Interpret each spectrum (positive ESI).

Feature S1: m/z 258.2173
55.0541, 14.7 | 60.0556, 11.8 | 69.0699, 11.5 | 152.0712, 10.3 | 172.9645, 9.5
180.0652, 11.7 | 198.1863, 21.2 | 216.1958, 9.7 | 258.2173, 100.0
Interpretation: Tentative composition C13H28N3O2+. It comes off at 58 s. CE 50.

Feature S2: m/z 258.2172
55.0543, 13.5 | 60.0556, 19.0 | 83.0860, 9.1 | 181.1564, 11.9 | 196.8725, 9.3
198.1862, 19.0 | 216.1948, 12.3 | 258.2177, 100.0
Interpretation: Ion C13H28N3O2+, likely [M+H]+ of C13H27N3O2; structure open. It comes off at 94 s. CE 50.
Possible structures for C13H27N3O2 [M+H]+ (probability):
- 12-(diaminomethylideneamino)dodecanoic acid, NC(N)=NCCCCCCCCCCCC(=O)O 0.42
- something else 0.58

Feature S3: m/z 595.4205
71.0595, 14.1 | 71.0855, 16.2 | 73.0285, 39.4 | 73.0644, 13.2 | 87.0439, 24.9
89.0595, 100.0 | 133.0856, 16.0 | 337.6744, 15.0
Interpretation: Likely multiply charged ion. This ion alone may not settle the call. It comes off at 44 s. CE 50.

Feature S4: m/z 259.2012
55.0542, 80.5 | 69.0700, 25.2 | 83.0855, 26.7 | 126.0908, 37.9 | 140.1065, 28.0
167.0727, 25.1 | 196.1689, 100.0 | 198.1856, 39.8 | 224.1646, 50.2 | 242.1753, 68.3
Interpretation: [M+H]+ of C13H26N2O3; a weak lead is 12-(carbamoylamino)dodecanoic acid, NC(=O)NCCCCCCCCCCCC(=O)O or something close to it. It comes off at 53 s. CE 50.
Possible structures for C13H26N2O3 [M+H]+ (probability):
- 12-(carbamoylamino)dodecanoic acid, NC(=O)NCCCCCCCCCCCC(=O)O 0.69
- something else 0.31

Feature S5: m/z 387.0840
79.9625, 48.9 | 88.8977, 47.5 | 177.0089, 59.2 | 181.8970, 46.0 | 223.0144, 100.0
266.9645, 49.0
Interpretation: Likely inorganic or metal-containing ion. It comes off at 289 s. CE 50.

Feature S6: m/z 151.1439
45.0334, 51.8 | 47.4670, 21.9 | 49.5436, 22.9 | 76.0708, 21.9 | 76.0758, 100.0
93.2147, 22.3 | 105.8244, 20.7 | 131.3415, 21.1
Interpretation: Tentative composition C6H19N2O2+. It comes off at 272 s. CE 50.

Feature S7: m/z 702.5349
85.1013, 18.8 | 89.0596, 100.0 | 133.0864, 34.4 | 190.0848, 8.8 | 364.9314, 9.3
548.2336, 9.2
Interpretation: Ion C35H76NO12+, likely [M+NH4]+ of C35H72O12; structure open. This scan alone may not settle the call. It comes off at 46 s. CE 50.
Possible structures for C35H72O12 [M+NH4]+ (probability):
- CCCCCCCCCCCCCOCCOCCOCCOCCOCCOCCOCCOCCOCCOCCOCCO 0.34
- CC(C)CCCCCCCCCCOCCOCCOCCOCCOCCOCCOCCOCCOCCOCCOCCO 0.03
- something else 0.63

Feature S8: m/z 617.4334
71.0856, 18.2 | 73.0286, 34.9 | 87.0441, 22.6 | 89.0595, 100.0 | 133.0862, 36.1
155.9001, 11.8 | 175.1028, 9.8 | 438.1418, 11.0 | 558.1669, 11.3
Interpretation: Fragments with one fitting formula: 133.0862 C6H13O3+, 89.0595 C4H9O2+, 73.0286 C3H5O2+. It comes off at 45 s. CE 50.

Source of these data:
Species: Homo sapiens (uninfected)
MS platform: Thermo Orbitrap Exploris 240
Material: red blood cells
Dose: 41 µM
Health: uninfected
Time: 8 h
Sample: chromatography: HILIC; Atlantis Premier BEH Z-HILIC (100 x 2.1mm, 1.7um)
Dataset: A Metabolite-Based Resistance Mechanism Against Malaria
